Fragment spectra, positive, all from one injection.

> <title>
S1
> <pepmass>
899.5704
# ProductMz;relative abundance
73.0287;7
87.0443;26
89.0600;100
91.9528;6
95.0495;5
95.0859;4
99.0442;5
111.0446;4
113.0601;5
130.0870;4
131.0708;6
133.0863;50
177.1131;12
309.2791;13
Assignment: Small ions: 89.0600 C4H9O2+, 87.0443 C4H7O2+, 73.0287 C3H5O2+. Commonly read as 89.0600 (polyethylene glycol unit), though other structures fit. No confident formula. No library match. The spectrum may be mixed. It comes off at 2.2 min. CE 27.5.

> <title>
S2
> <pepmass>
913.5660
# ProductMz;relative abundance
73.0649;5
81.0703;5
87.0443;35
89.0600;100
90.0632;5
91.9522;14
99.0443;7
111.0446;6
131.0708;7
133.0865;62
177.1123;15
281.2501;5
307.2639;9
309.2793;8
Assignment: Small ions: 89.0600 C4H9O2+, 87.0443 C4H7O2+. Commonly read as 89.0600 (polyethylene glycol unit), though other structures fit. No confident formula. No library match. The spectrum may be mixed. It comes off at 2.3 min. CE 27.5.

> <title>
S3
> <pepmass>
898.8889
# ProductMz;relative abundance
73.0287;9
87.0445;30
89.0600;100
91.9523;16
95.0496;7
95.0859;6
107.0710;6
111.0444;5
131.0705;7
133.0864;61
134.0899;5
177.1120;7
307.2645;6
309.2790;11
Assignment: Small ions: 107.0710 C4H11O3+, 95.0859 C7H11+, 89.0600 C4H9O2+, 87.0445 C4H7O2+, 73.0287 C3H5O2+. Commonly read as 89.0600 (polyethylene glycol unit), though other structures fit. No confident formula. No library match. The spectrum may be mixed. It comes off at 2.3 min. CE 27.5.

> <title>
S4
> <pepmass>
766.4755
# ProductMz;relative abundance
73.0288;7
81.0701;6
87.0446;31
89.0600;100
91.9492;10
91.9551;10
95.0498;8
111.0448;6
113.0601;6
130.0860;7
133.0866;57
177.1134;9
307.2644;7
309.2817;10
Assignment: Small ions: 89.0600 C4H9O2+, 87.0446 C4H7O2+, 81.0701 C6H9+, 73.0288 C3H5O2+. Commonly read as 89.0600 (polyethylene glycol unit), though other structures fit. No confident formula. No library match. It comes off at 2.3 min. CE 27.5.

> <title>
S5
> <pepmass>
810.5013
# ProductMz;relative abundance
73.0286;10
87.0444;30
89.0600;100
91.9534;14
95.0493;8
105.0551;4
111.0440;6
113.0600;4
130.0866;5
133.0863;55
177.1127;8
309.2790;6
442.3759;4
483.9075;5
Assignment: Small ions: 89.0600 C4H9O2+, 87.0444 C4H7O2+, 73.0286 C3H5O2+. Commonly read as 89.0600 (polyethylene glycol unit), though other structures fit. No confident formula. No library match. The spectrum may be mixed. It comes off at 2.3 min. CE 27.5.

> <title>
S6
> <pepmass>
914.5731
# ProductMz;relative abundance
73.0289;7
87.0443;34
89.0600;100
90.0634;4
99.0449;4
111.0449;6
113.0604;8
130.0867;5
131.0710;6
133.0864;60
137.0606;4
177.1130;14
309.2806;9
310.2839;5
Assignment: Small ions: 89.0600 C4H9O2+, 87.0443 C4H7O2+, 73.0289 C3H5O2+. Commonly read as 89.0600 (polyethylene glycol unit), though other structures fit. No confident formula. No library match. The spectrum may be mixed. It comes off at 2.3 min. CE 27.5.

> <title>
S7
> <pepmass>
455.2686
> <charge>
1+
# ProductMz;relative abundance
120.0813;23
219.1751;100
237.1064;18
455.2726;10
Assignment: Small ions: 120.0813 C8H10N+. Commonly read as 120.0813 (phenylalanine immonium), though other structures fit. Candidate ion formulas, none certain: C22H39N4O4S+ (score 0.09, explains 93%). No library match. It comes off at 2.3 min. CE 27.5.

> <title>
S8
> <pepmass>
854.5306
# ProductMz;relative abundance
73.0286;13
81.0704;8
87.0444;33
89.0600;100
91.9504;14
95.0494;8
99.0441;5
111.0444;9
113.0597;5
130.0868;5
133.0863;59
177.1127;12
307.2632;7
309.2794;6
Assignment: Small ions: 89.0600 C4H9O2+, 87.0444 C4H7O2+, 81.0704 C6H9+, 73.0286 C3H5O2+. Commonly read as 89.0600 (polyethylene glycol unit), though other structures fit. No confident formula. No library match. The spectrum may be mixed. It comes off at 2.3 min. CE 27.5.

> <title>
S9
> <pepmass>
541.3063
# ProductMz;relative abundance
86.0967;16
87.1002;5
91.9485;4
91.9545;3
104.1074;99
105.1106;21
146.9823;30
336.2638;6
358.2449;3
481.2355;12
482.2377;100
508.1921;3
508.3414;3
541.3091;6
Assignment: Tentative composition C26H48NNaO7P+. The selected precursor is its M+1 isotope peak. Confidence 0.62. It comes off at 2.3 min. CE 27.5.

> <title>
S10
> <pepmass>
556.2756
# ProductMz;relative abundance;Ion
86.0965;21;C5H12N+
91.9517;13;
104.1073;100;C5H14NO+
107.0199;3;
132.9327;3;
148.1396;3;
183.9567;3;
211.0852;2;
275.2554;3;
356.1617;3;
368.7387;3;
497.2065;15;C23H39KO7P+ (loss of C3H9N)
Assignment: Probably LPC 18:3, C26H48NO7P, as [M+K]+. Confidence 0.72. It comes off at 2.3 min. CE 27.5.

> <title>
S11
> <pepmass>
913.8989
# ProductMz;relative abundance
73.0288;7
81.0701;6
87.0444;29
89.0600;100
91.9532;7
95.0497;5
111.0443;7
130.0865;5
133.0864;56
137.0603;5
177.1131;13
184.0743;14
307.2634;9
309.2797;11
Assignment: Small ions: 89.0600 C4H9O2+, 87.0444 C4H7O2+, 81.0701 C6H9+, 73.0288 C3H5O2+. Commonly read as 89.0600 (polyethylene glycol unit), though other structures fit. No confident formula. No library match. The spectrum may be mixed. It comes off at 2.3 min. CE 27.5.

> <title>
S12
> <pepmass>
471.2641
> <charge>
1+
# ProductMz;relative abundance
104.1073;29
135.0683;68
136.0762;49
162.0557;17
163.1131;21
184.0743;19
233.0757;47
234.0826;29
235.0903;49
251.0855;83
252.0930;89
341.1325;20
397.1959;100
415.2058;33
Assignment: Precursor loses C4H8 to 415.2058. Small ions: 163.1131 C11H15O+, 104.1073 C5H14NO+. Commonly read as 104.1073 (choline), though other structures fit. No confident formula. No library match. It comes off at 2.3 min. CE 27.5.

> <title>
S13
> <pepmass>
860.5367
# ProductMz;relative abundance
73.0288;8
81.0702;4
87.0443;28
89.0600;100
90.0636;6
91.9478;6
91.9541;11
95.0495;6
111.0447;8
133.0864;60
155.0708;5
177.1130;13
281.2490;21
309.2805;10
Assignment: Small ions: 89.0600 C4H9O2+, 87.0443 C4H7O2+, 73.0288 C3H5O2+. Commonly read as 89.0600 (polyethylene glycol unit), though other structures fit. No confident formula. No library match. The spectrum may be mixed. It comes off at 2.3 min. CE 27.5.

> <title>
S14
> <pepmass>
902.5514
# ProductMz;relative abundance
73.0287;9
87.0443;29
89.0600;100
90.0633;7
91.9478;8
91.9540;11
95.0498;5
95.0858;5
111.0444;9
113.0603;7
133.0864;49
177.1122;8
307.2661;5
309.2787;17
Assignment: Small ions: 95.0858 C7H11+, 89.0600 C4H9O2+, 87.0443 C4H7O2+, 73.0287 C3H5O2+. Commonly read as 89.0600 (polyethylene glycol unit), though other structures fit. No confident formula. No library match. The spectrum may be mixed. It comes off at 2.4 min. CE 27.5.

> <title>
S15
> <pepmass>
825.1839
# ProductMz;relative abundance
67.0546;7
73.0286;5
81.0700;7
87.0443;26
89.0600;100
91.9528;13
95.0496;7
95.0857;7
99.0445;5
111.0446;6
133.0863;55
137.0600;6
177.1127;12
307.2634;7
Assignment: Small ions: 95.0857 C7H11+, 89.0600 C4H9O2+, 87.0443 C4H7O2+, 81.0700 C6H9+, 73.0286 C3H5O2+, 67.0546 C5H7+. Commonly read as 89.0600 (polyethylene glycol unit), though other structures fit. No confident formula. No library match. The spectrum may be mixed. It comes off at 2.4 min. CE 27.5.

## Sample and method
Source: Mus musculus
MS platform: Thermo Q Exactive Orbitrap
Sample metadata: treatment: vehicle; material: blood plasma; medium: control diet; chromatography: Reversed phase; Thermo Acclaim C30 (150 x 2.1mm,3um); diet: ctrl; sample source: Plasma
Dataset: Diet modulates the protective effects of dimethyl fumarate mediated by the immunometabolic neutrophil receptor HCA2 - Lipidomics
